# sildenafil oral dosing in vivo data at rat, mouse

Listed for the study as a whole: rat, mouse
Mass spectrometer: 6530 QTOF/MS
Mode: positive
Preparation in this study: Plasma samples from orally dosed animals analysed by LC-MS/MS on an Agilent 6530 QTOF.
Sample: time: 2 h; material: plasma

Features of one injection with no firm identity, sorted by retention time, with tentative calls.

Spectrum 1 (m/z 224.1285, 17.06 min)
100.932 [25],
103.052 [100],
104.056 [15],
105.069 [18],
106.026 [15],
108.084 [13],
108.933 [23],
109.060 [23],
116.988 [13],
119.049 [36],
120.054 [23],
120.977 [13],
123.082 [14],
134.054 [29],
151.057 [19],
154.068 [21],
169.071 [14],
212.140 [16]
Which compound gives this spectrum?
Best ion formula, uncertain: C12H18NO3+. Some main peaks are unassigned, so the spectrum may be mixed.

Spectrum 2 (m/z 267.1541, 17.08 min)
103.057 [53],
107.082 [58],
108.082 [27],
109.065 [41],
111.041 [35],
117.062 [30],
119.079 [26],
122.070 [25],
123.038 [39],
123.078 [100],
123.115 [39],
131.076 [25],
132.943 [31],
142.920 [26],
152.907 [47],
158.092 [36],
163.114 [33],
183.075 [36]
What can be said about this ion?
Low-mass fragments fit 108.082 C7H10N+.

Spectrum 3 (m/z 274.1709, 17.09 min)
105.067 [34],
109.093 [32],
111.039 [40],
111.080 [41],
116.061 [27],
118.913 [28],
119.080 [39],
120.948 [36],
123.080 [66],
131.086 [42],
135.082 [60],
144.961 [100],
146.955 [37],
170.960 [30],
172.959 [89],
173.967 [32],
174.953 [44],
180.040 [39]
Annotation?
Not annotated.

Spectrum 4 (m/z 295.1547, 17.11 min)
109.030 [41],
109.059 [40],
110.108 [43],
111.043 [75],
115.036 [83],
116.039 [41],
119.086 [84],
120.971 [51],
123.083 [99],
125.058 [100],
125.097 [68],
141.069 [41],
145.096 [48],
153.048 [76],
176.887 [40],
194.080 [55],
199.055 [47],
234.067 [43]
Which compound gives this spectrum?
Low-mass fragments fit 119.086 C9H11+, 109.030 C6H5O2+.

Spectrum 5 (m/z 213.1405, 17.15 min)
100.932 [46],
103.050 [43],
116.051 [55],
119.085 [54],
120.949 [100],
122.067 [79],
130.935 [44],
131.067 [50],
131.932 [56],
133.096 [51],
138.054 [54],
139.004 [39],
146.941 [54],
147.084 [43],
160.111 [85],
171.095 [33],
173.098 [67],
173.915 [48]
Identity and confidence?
Unassigned.

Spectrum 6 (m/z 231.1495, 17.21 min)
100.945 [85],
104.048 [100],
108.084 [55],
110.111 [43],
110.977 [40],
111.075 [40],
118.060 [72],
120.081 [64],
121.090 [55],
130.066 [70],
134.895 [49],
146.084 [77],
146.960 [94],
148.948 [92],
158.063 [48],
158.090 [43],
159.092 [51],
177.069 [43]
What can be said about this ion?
Fragments: 130.066 C9H8N+, 120.081 C8H10N+. Best ion formula, uncertain: C14H19N2O+. Some main peaks are unassigned, so the spectrum may be mixed.

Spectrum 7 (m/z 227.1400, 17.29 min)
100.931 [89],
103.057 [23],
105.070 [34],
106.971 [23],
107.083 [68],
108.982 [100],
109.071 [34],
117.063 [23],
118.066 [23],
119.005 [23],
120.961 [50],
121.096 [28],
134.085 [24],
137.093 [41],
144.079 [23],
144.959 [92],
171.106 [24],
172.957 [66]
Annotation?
Best ion formula, uncertain: C11H19N2O3+. The call may need more than this one scan. Some main peaks are unassigned, so the spectrum may be mixed.

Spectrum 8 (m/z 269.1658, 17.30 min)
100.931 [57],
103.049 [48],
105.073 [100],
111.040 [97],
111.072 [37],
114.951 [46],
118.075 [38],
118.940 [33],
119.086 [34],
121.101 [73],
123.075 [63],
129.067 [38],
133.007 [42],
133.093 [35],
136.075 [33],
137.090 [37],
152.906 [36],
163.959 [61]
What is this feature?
Low-mass fragments fit 121.101 C9H13+, 119.086 C9H11+.

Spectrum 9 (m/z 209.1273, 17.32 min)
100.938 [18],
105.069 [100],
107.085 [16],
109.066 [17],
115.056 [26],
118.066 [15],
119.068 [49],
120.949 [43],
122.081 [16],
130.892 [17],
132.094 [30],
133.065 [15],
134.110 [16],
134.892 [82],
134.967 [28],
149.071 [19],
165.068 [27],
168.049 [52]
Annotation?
Possibly a dimer of the ion at 105.069. Low-mass fragments fit 107.085 C8H11+, 105.069 C8H9+.

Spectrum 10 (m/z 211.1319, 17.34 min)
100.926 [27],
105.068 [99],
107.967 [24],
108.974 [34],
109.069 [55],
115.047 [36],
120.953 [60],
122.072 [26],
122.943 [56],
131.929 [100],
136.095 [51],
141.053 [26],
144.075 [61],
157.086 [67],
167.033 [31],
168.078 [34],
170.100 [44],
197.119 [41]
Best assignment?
Unassigned.

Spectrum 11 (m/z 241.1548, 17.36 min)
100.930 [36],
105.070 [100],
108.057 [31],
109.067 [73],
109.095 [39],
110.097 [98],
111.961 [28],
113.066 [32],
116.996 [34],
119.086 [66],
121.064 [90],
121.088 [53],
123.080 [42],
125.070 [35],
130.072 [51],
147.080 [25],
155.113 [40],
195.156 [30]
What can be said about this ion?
Main product ions: 110.097 C7H12N+, 105.070 C8H9+. Best ion formula, uncertain: C12H21N2O3+. Some main peaks are unassigned, so the spectrum may be mixed.

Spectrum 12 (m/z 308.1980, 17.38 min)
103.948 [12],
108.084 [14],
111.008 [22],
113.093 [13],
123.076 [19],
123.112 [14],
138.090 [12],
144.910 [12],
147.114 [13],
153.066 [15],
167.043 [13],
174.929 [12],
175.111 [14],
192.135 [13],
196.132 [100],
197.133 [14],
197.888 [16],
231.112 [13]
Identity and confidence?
Assigned ions: 196.132 C11H18NO2+, 111.008 C5H3O3+. Best ion formula, uncertain: C16H26N3O3+. Estimated probability 0.54.

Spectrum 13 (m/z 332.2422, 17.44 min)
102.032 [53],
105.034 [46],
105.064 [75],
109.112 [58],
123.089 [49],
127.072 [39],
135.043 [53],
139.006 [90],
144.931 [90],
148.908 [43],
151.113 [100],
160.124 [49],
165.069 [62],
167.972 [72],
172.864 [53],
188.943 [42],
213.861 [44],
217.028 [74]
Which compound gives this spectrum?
No annotation.

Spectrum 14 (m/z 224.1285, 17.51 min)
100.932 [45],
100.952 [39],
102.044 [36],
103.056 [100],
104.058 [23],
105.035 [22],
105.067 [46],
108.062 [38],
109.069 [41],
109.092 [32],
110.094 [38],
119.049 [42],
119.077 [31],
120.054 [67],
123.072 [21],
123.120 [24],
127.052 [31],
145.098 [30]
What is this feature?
Best ion formula, uncertain: C12H18NO3+. Some main peaks are unassigned, so the spectrum may be mixed.

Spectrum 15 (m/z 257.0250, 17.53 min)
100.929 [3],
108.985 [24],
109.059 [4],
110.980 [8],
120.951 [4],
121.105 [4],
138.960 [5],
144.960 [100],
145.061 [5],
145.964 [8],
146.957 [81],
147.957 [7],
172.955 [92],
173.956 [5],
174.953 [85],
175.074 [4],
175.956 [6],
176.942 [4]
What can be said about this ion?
Reads as inorganic or metal-containing ion. Estimated probability 0.80.

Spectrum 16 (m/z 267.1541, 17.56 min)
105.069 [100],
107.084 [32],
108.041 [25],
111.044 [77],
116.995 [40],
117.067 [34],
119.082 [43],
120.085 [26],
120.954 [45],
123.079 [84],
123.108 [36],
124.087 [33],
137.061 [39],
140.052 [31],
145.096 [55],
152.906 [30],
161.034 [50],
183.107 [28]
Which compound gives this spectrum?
Low-mass fragments fit 145.096 C6H13N2O2+.

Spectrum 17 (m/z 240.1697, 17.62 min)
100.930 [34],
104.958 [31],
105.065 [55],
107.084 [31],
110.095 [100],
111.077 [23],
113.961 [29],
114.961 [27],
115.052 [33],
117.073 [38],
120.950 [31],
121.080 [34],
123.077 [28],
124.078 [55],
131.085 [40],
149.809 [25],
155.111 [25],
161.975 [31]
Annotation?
Low-mass fragments fit 105.065 C3H9N2O2+.

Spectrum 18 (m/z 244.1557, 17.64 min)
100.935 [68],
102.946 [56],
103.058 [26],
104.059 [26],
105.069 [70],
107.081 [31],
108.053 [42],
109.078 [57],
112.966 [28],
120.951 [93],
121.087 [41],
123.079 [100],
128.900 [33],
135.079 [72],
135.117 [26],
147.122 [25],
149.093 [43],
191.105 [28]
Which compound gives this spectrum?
Peaks explained: 135.117 C10H15+, 105.069 C8H9+. Best ion formula, uncertain: C12H22NO4+. Some main peaks are unassigned, so the spectrum may be mixed.

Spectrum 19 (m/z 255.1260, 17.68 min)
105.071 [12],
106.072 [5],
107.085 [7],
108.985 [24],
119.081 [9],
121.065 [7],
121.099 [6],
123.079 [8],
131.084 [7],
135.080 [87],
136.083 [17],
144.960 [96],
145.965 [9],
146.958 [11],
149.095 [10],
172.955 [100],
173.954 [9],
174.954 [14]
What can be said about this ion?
Low-mass fragments fit 107.085 C8H11+.

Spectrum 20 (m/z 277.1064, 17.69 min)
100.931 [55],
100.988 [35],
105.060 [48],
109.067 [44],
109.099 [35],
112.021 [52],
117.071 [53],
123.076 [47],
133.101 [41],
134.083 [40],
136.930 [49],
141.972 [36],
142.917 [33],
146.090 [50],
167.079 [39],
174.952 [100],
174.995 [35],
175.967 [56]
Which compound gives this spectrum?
Best ion formula, uncertain: C15H17O5+. This scan alone may not settle the call. Some main peaks are unassigned, so the spectrum may be mixed.

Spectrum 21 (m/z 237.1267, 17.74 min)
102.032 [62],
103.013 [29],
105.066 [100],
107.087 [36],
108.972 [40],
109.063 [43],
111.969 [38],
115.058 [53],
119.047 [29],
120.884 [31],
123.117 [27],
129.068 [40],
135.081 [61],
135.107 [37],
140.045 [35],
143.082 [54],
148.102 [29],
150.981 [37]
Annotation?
Low-mass fragments fit 135.081 C9H11O+, 123.117 C9H15+, 105.066 C3H9N2O2+.

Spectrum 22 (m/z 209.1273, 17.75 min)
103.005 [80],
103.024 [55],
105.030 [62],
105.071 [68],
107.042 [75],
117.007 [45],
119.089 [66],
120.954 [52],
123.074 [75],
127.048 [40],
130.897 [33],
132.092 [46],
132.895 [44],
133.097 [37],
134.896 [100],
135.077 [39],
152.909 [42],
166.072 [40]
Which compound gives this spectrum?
Low-mass fragments fit 133.097 C5H13N2O2+, 105.071 C8H9+.

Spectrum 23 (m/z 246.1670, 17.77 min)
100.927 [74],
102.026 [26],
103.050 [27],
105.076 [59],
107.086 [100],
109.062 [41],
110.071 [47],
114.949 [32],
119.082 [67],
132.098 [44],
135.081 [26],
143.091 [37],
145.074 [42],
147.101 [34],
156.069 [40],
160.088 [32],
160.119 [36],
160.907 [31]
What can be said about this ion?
Unknown.

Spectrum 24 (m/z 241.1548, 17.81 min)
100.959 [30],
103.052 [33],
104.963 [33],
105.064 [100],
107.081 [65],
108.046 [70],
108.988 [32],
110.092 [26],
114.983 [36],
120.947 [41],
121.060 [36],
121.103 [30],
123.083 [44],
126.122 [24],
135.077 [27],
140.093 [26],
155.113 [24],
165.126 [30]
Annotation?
Best ion formula, uncertain: C12H21N2O3+. This scan alone may not settle the call. Some main peaks are unassigned, so the spectrum may be mixed.

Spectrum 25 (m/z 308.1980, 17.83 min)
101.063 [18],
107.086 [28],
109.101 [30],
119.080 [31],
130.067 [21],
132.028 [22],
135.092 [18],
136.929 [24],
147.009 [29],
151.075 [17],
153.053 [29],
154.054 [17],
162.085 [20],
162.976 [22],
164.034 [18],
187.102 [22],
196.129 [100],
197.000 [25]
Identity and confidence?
Low-mass fragments fit 135.092 C8H11N2+, 109.101 C8H13+, 107.086 C8H11+.
